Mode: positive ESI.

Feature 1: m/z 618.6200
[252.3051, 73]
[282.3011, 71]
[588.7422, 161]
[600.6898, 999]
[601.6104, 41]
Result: Likely inorganic or metal-containing ion. Eluted at 65.3 min.

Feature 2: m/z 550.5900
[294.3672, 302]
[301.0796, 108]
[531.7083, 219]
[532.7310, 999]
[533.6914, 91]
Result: Composition C37H76NO+; not identified further. This scan alone may not settle the call. Eluted at 65.6 min.

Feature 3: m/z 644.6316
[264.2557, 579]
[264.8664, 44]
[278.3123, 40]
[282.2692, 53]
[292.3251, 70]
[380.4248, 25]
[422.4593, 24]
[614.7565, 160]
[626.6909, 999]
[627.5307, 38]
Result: Composition C43H82NO2+; not identified further. This scan alone may not settle the call. Much of the strong signal is not assigned to this ion. Eluted at 65.2 min.

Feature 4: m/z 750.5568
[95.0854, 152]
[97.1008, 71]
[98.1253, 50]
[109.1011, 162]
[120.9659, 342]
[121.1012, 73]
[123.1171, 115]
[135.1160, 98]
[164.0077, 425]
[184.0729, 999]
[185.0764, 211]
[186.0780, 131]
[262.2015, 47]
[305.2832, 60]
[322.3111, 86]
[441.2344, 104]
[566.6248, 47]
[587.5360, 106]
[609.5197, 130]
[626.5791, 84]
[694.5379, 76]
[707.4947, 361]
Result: Small ions: 135.1160 C10H15+, 123.1171 C9H15+, 121.1012 C9H13+, 109.1011 C8H13+, 97.1008 C7H13+, 95.0854 C7H11+. Eluted at 65.0 min.

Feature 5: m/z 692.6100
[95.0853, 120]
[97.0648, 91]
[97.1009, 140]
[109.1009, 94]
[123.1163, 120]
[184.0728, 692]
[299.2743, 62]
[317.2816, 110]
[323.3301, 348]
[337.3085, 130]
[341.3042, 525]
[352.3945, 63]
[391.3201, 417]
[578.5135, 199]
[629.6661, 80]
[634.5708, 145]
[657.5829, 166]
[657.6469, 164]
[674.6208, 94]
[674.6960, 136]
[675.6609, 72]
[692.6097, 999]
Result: Small ions: 123.1163 C9H15+, 109.1009 C8H13+, 97.1009 C7H13+, 97.0648 C6H9O+, 95.0853 C7H11+. Eluted at 65.2 min.

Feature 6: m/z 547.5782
[93.0696, 191] (C7H9+)
[95.0853, 999] (C7H11+)
[97.1009, 640] (C7H13+)
[99.0802, 115] (C6H11O+)
[107.0853, 230] (C8H11+)
[109.1008, 820] (C8H13+)
[111.1165, 443] (C8H15+)
[113.0958, 82] (C7H13O+)
[121.1008, 673] (C9H13+)
[123.1164, 631] (C9H15+)
[125.1321, 112] (C9H17+)
[127.1112, 93] (C8H15O+)
[135.1164, 699] (C10H15+)
[137.1320, 453] (C10H17+)
[149.1320, 304] (C11H17+)
[151.1475, 313] (C11H19+)
[153.1270, 86] (C10H17O+)
[163.1473, 137] (C12H19+)
[165.1629, 104] (C12H21+)
[219.2101, 254] (C16H27+)
[237.2204, 499] (C16H29O+)
[434.4703, 103]
Result: Ion C38H75O+, likely [M+H]+ of C38H74O; structure open. Eluted at 64.7 min.

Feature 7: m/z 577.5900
[95.0853, 539] (C7H11+)
[97.1009, 383] (C7H13+)
[99.0800, 80] (C6H11O+)
[107.0853, 148] (C8H11+)
[109.1009, 621] (C8H13+)
[111.0803, 85] (C7H11O+)
[111.1166, 236] (C8H15+)
[121.1007, 254] (C9H13+)
[123.1165, 508] (C9H15+)
[125.0957, 111] (C8H13O+)
[125.1323, 106] (C9H17+)
[129.0908, 96] (C7H13O2+)
[135.1163, 205] (C10H15+)
[137.1320, 242] (C10H17+)
[139.1109, 101] (C9H15O+)
[149.1319, 281] (C11H17+)
[151.1475, 199] (C11H19+)
[163.1475, 119] (C12H19+)
[191.1784, 92] (C14H23+)
[310.3456, 999]
[311.3489, 230]
[521.4470, 252]
Result: Ion C39H77O2+, likely [M+H]+ of C39H76O2; structure open. Eluted at 64.7 min.

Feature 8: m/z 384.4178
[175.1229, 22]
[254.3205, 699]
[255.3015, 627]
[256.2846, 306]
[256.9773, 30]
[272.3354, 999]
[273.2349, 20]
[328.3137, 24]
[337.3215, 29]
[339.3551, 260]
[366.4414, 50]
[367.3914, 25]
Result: Composition C25H54NO+; not identified further. This scan alone may not settle the call. Much of the strong signal is not assigned to this ion. Eluted at 65.0 min.

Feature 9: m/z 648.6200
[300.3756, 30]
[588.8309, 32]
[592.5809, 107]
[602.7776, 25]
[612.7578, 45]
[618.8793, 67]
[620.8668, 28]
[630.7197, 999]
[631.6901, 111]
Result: Likely inorganic or metal-containing ion. Eluted at 65.0 min.

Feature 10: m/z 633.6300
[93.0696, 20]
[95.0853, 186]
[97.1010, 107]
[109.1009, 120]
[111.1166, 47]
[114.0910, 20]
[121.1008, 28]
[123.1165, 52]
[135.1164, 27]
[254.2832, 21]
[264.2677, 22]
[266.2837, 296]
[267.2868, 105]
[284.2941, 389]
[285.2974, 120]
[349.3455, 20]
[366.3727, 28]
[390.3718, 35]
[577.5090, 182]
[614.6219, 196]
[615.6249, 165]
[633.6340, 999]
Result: Small ions: 135.1164 C10H15+, 123.1165 C9H15+, 121.1008 C9H13+, 111.1166 C8H15+, 109.1009 C8H13+, 97.1010 C7H13+, 95.0853 C7H11+, 93.0696 C7H9+. Eluted at 65.2 min.

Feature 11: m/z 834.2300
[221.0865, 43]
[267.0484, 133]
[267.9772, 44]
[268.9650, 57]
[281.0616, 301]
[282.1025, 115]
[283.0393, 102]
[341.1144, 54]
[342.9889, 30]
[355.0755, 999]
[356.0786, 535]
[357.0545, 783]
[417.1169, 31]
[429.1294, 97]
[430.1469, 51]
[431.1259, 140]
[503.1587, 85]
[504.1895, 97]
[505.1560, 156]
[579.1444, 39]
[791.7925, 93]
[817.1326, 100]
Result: Likely siloxane background ion. This scan alone may not settle the call. Eluted at 65.5 min.

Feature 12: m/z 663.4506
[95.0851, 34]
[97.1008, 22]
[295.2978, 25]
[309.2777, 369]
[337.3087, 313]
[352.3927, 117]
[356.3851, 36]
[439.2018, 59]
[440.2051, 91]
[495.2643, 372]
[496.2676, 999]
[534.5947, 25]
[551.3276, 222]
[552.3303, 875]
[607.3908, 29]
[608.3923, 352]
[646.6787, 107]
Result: Composition C42H64O4P+; not identified further. Much of the strong signal is not assigned to this ion. Eluted at 65.1 min.

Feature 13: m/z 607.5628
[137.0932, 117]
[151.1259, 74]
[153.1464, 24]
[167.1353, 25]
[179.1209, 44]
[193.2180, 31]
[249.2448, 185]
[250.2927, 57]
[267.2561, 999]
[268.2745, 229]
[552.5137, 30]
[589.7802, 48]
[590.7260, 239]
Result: Composition C39H75O4+; not identified further. This scan alone may not settle the call. Eluted at 65.8 min.

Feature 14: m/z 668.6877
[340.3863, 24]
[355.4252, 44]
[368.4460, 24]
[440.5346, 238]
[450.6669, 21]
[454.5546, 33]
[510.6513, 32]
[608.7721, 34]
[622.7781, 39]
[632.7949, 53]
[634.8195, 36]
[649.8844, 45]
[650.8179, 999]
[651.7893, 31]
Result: Likely inorganic or metal-containing ion. Eluted at 65.6 min.

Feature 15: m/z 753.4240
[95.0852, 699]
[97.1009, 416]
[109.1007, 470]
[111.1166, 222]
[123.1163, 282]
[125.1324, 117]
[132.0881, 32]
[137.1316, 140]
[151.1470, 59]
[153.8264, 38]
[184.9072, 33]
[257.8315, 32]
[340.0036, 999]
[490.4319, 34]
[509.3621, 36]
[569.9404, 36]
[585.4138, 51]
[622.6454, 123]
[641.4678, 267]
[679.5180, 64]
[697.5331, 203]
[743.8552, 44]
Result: Small ions: 151.1470 C11H19+, 137.1316 C10H17+, 125.1324 C9H17+, 123.1163 C9H15+, 111.1166 C8H15+, 109.1007 C8H13+, 97.1009 C7H13+, 95.0852 C7H11+. Eluted at 64.7 min.

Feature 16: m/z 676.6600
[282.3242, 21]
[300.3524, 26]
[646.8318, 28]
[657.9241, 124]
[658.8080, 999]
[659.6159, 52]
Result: Likely inorganic or metal-containing ion. Eluted at 65.3 min.

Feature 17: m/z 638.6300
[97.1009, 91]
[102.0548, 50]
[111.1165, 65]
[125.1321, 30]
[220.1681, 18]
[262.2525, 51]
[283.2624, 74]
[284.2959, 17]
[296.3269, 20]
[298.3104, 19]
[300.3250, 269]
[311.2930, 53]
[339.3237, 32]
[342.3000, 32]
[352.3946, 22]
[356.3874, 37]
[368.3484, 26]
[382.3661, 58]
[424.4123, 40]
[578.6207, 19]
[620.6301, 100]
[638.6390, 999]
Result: Small ions: 125.1321 C9H17+, 111.1165 C8H15+, 102.0548 C4H8NO2+, 97.1009 C7H13+. Eluted at 65.4 min.

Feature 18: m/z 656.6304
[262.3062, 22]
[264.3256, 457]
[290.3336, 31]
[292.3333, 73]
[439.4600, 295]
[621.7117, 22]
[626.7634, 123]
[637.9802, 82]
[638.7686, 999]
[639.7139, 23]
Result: Ion formula probably C44H82NO2+. This scan alone may not settle the call. Much of the strong signal is not assigned to this ion. Eluted at 64.7 min.

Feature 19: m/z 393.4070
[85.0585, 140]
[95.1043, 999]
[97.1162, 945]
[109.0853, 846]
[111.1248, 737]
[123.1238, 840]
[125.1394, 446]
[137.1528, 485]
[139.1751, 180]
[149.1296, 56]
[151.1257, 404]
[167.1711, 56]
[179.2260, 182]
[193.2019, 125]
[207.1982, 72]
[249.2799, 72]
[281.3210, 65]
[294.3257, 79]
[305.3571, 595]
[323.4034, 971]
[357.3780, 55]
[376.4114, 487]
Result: Composition C27H53O+; not identified further. This scan alone may not settle the call. Much of the strong signal is not assigned to this ion. Eluted at 65.6 min.

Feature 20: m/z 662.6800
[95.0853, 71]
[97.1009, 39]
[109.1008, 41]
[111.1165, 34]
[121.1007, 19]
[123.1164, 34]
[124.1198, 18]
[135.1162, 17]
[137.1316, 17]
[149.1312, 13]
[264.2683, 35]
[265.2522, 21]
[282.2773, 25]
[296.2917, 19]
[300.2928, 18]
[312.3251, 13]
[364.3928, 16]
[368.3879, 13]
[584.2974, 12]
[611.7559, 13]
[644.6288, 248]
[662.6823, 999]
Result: Small ions: 137.1316 C10H17+, 135.1162 C10H15+, 123.1164 C9H15+, 121.1007 C9H13+, 111.1165 C8H15+, 109.1008 C8H13+, 97.1009 C7H13+, 95.0853 C7H11+. Eluted at 64.8 min.

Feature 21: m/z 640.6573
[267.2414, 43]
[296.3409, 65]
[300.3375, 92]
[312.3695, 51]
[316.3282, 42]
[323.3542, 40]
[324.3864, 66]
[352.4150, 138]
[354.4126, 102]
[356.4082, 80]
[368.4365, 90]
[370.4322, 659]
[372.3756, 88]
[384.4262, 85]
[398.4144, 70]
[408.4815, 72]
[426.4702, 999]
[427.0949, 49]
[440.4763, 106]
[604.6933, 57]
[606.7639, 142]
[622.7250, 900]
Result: Ion formula probably C41H86NO3+. This scan alone may not settle the call. Much of the strong signal is not assigned to this ion. Eluted at 65.4 min.

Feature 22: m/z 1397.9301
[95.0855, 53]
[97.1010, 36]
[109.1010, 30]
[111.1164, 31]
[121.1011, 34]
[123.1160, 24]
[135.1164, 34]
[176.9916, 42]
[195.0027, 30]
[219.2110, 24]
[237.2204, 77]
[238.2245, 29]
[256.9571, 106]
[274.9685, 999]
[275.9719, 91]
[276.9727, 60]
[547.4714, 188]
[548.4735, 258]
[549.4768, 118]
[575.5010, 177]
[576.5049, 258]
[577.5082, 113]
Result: Ion formula probably C75H138NaO17P2+. What was isolated is the M+2 isotope of that ion. Eluted at 65.2 min.

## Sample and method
Organism or sample type: Homo sapiens
Instrument: LTQ Orbitrap Velos
Method: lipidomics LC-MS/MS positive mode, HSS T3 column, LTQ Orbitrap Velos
Treatment: mock infection
Time: 0 h
Material: primary human airway epithelial cells
Data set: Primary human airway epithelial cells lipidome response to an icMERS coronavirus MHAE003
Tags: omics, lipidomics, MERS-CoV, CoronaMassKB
